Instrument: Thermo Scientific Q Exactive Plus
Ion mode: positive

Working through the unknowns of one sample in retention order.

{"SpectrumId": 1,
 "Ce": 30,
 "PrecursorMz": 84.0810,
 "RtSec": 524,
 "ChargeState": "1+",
 "peaks": {"56.0501": [69, "C3H6N+"],"67.0548": [7, "C5H7+"],"84.0810": [100, "C5H10N+ (precursor)"]}}
-> Ion C5H10N+, likely [M+H]+ of C5H9N; structure open. Estimated probability 0.74.
Possible structures for C5H11NO [M+H-H2O]+ (probability): 18% Prolinol, OCC1CCCN1 | 82% not listed

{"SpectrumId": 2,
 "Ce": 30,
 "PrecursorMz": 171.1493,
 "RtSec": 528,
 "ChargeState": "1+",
 "peaks": {"55.0549": [7, "C4H7+"],"69.0704": [12, "C5H9+"],"72.0449": [75, "C3H6NO+"],"83.0858": [24, "C6H11+"],"89.0710": [98, "C3H9N2O+"],"148.9771": 8,"166.9876": 3,"171.1492": [100, "C9H19N2O+ (precursor)"]}}
-> Ion C9H19N2O+, likely [M+H]+ of C9H18N2O; structure open. Estimated probability 0.90.
Possible structures for C9H18N2O [M+H]+ (probability): 28% 3-Cyclohexyl-1,1-dimethylurea, CN(C)C(=O)NC1CCCCC1 | 72% not listed

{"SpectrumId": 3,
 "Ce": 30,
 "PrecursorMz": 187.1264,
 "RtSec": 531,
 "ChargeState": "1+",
 "peaks": {"55.0549": 3,"55.9349": 6,"59.9908": 3,"67.8801": 4,"67.8840": 8,"83.0857": [21, "C6H11+"],"88.0216": [100, "C3H6NS+"],"89.0249": 2,"105.0479": 3,"105.9348": 2,"119.9752": 2,"123.9451": 4,"128.9506": 2,"142.0685": 4,"146.9611": 3,"163.9401": 5,"187.1264": [37, "C9H19N2S+ (precursor)"]}}
-> Tentatively 3-cyclohexyl-1,1-dimethylthiourea, CN(C)C(=S)NC1CCCCC1 or a related isomer (C9H18N2S, [M+H]+). Estimated probability 0.52.
Possible structures for C9H18N2S [M+H]+ (probability): 46% 3-cyclohexyl-1,1-dimethylthiourea, CN(C)C(=S)NC1CCCCC1 | 54% not listed

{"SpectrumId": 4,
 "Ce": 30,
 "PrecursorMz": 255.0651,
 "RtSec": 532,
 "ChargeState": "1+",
 "peaks": {"57.0705": 1,"66.0140": 1,"69.0705": 1,"98.9843": 1,"119.0488": [1, "C8H7O+"],"137.0232": [2, "C7H5O3+"],"145.0280": [1, "C9H5O2+"],"155.0342": [1, "C7H7O4+"],"202.9108": 1,"255.0650": [100, "C15H11O4+ (precursor)"]}}
-> Tentatively 7,4'-Dihydroxyflavone, O=c1cc(-c2ccc(O)cc2)oc2cc(O)ccc12 (C15H10O4, [M+H]+). Likely class: Flavonoids. Estimated probability 0.56.
Possible structures for C15H10O4 [M+H]+ (probability): 56% 7,4'-Dihydroxyflavone, O=c1cc(-c2ccc(O)cc2)oc2cc(O)ccc12 | 15% 6,4'-Dihydroxyflavone, O=c1cc(-c2ccc(O)cc2)oc2ccc(O)cc12 | 5% 7,3'-Dihydroxyflavone, O=c1cc(-c2cccc(O)c2)oc2cc(O)ccc12 | 24% not listed

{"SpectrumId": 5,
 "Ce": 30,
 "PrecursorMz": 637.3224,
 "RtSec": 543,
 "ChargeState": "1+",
 "peaks": {"68.0160": 5,"68.0198": 3,"86.0601": 3,"87.0442": [13, "C4H7O2+"],"89.0598": 7,"103.0388": 4,"124.0755": 2,"133.0859": 4,"148.0756": [47, "C9H10NO+"],"166.0863": [52, "C9H12NO2+"],"194.0810": [28, "C10H12NO3+"],"231.1498": 2,"273.1596": [19, "C16H21N2O2+"],"274.1642": 2,"291.1705": [5, "C16H23N2O3+"],"301.1550": [26, "C17H21N2O3+"],"319.1655": [100, "C17H23N2O4+"],"319.2041": 3,"320.1693": 8}}
-> Tentative composition C34H45N4O8+. Estimated probability 0.51.

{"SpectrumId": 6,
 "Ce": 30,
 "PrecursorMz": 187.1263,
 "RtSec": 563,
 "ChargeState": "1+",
 "peaks": {"55.0548": 3,"55.9350": 6,"83.0858": [22, "C6H11+"],"88.0216": [100, "C3H6NS+"],"90.9478": 4,"105.0478": 3,"105.9345": 3,"119.9749": 3,"123.9452": 2,"128.9509": 3,"142.0684": [4, "C7H12NS+"],"146.9610": 3,"163.9400": 5,"181.9507": 6,"187.1263": [44, "C9H19N2S+ (precursor)"]}}
-> Tentatively 3-cyclohexyl-1,1-dimethylthiourea, CN(C)C(=S)NC1CCCCC1 or a related isomer (C9H18N2S, [M+H]+). Estimated probability 0.52.
Possible structures for C9H18N2S [M+H]+ (probability): 47% 3-cyclohexyl-1,1-dimethylthiourea, CN(C)C(=S)NC1CCCCC1 | 53% not listed

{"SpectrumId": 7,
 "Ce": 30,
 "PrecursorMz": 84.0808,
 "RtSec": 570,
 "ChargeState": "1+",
 "peaks": {"54.9663": 4,"56.0501": [38, "C3H6N+"],"84.0809": [100, "C5H10N+ (precursor)"]}}
-> Composition C5H10N+; not identified further. A better scan would help confirm this. Estimated probability 0.98.
Possible structures for C5H11NO [M+H-H2O]+ (probability): 16% Prolinol, OCC1CCCN1 | 84% not listed

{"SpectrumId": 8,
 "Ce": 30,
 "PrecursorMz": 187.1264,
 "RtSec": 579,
 "peaks": {"55.0548": [5, "C4H7+"],"55.9351": 7,"67.9300": 11,"83.0858": [23, "C6H11+"],"88.0217": [100, "C3H6NS+"],"105.0484": 3,"105.9356": 2,"119.9751": 2,"123.9455": 4,"128.9512": 2,"142.0686": 3,"146.9610": 4,"163.9401": 5,"181.9509": 4,"187.1264": [39, "C9H19N2S+ (precursor)"]}}
-> Tentatively 3-cyclohexyl-1,1-dimethylthiourea, CN(C)C(=S)NC1CCCCC1 or a related isomer (C9H18N2S, [M+H]+). Estimated probability 0.52.
Possible structures for C9H18N2S [M+H]+ (probability): 47% 3-cyclohexyl-1,1-dimethylthiourea, CN(C)C(=S)NC1CCCCC1 | 53% not listed
